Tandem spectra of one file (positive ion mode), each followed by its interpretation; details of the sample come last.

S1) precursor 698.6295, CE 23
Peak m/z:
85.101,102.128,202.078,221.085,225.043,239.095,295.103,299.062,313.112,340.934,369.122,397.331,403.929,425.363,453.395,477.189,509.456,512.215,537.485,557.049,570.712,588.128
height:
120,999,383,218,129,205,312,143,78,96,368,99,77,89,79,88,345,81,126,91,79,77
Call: Ion formula C42H84NO6+; adduct and structure open. Observed at 21.8 min.

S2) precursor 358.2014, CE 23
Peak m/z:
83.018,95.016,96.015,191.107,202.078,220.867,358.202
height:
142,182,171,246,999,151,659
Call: Best ion formula, uncertain: C21H28NO4+. A better scan would help confirm this. Observed at 21.8 min.

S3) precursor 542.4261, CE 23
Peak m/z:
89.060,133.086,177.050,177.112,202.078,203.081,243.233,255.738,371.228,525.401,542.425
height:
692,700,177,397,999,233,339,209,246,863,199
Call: Ion formula C27H60NO9+; adduct and structure open. Likely class: Organooxygen compounds. Confidence 0.99. Observed at 21.8 min.
Annotated peaks: 542.425: C27H60NO9+ precursor | 525.401: C27H57O9+ (NH3 lost) | 371.228: C16H35O9+ | 243.233: C15H31O2+ | 177.112: C8H17O4+ | 133.086: C6H13O3+ | 89.060: C4H9O2+

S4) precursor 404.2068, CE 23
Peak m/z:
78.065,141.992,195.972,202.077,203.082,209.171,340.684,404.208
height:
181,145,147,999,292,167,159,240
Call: Best ion formula, uncertain: C22H30NO6+. A better scan would help confirm this. Observed at 21.8 min.

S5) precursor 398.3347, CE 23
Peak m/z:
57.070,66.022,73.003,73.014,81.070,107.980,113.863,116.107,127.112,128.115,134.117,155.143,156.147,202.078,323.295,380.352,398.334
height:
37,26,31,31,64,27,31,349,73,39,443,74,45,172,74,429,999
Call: Best ion formula, uncertain: C24H45O4+. What was isolated is the M+1 isotope of that ion. The spectrum may be mixed. Observed at 21.8 min.

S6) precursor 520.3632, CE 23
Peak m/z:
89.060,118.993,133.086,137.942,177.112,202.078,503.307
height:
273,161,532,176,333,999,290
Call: Best ion formula, uncertain: C30H50NO6+. A better scan would help confirm this. Confidence 0.73. Observed at 21.8 min.

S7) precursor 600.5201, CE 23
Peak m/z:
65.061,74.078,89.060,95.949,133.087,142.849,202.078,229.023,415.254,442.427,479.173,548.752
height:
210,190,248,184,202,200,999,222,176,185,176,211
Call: Best ion formula, uncertain: C35H70NO6+. This spectrum alone may not be enough to confirm it. Observed at 21.8 min.

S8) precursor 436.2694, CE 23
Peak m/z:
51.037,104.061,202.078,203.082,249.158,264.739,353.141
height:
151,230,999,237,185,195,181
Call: Best ion formula, uncertain: C24H38NO6+. A better scan would help confirm this. Confidence 0.73. Observed at 21.8 min.

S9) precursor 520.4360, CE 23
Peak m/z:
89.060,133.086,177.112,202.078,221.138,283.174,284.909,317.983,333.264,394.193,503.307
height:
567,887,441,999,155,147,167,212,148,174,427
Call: Best ion formula, uncertain: C32H58NO4+. The spectrum may be mixed. Observed at 21.8 min.

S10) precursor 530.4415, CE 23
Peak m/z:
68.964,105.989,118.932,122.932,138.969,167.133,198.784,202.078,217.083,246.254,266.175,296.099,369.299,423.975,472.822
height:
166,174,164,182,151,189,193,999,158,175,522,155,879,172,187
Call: Best ion formula, uncertain: C30H60NO6+. Observed at 21.9 min.

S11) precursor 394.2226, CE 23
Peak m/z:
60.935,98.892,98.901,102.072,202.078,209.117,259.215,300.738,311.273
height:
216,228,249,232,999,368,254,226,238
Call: Best ion formula, uncertain: C21H32NO6+. A better scan would help confirm this. Observed at 21.9 min.

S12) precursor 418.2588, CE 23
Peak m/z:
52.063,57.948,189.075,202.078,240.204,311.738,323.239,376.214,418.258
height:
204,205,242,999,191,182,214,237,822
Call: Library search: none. Tentative formulas, best first: C24H36NO5+ (35% of fragment height). Observed at 21.9 min.

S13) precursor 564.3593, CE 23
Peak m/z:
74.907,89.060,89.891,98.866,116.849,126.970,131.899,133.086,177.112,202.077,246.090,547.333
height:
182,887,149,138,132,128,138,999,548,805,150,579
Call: Tentatively dodecaethylene glycol, OCCOCCOCCOCCOCCOCCOCCOCCOCCOCCOCCOCCO (C24H50O13, [M+NH4]+). Confidence 0.59. The spectrum may be mixed. Observed at 21.9 min.
Annotated peaks: 547.333: C24H51O13+ (NH3 lost) | 177.112: C8H17O4+ | 133.086: C6H13O3+ | 89.060: C4H9O2+
Ranked candidates for C24H50O13 [M+NH4]+: dodecaethylene glycol, OCCOCCOCCOCCOCCOCCOCCOCCOCCOCCOCCOCCO: 0.59 | something else: 0.41

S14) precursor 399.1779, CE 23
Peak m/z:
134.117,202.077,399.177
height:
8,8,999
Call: Best ion formula, uncertain: C21H28NaO6+. Another ion of the same compound would help confirm this. Confidence 0.81. Observed at 21.9 min.

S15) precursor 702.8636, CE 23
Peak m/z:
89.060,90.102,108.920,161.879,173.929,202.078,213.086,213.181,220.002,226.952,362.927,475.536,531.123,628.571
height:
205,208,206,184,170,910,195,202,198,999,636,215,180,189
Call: Probably not a sample metabolite as such: salt cluster ion, C10O10F15Na6+. A better scan would help confirm this. Confidence 0.81. Observed at 21.9 min.

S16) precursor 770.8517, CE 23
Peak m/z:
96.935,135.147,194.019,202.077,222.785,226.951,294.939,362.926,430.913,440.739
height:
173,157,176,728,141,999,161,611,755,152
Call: Probably not a sample metabolite as such: salt cluster ion, C11H11O22Na12+. Confidence 0.56. Observed at 21.9 min.

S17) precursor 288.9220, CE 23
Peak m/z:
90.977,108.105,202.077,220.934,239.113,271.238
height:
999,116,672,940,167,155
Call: Likely inorganic or metal-containing ion. A better scan would help confirm this. Confidence 0.78. Observed at 21.9 min.

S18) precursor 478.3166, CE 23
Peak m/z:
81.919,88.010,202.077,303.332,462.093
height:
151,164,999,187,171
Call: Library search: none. Tentative formulas, best first: C27H44NO6+ (38% of fragment height). The spectrum may be mixed. Observed at 21.9 min.

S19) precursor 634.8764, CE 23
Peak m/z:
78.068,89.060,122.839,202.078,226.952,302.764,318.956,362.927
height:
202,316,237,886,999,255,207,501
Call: Likely inorganic or metal-containing ion. Confidence 0.65. Observed at 21.9 min.

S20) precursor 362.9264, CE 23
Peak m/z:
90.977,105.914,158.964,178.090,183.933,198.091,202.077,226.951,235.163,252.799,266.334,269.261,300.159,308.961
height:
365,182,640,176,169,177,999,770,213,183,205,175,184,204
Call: Likely inorganic or metal-containing ion. A better scan would help confirm this. Confidence 0.78. Observed at 21.9 min.

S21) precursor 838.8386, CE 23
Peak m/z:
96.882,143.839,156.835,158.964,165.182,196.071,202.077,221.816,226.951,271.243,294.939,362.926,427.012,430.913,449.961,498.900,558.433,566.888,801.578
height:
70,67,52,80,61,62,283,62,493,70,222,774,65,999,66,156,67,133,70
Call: Probably not a sample metabolite as such: salt cluster ion, C12H12O24Na13+. Confidence 0.71. Observed at 21.9 min.

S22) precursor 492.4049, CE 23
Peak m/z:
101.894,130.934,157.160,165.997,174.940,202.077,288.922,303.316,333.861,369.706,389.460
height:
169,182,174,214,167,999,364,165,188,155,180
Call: Best ion formula, uncertain: C30H54NO4+. A better scan would help confirm this. Much of the strong signal is not assigned to this ion. Observed at 21.9 min.

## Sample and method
Source: Homo sapiens
Instrument: Thermo Orbitrap Exploris 240
Study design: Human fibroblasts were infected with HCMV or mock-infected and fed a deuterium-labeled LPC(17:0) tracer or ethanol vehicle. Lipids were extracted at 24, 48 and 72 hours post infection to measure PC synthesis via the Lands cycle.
Strain: HFF-hTERT fibroblasts
Treatment: HCMV infection (TB40/E-GFP)
Time: 24 hours post infection
Material: cultured fibroblast cells
Run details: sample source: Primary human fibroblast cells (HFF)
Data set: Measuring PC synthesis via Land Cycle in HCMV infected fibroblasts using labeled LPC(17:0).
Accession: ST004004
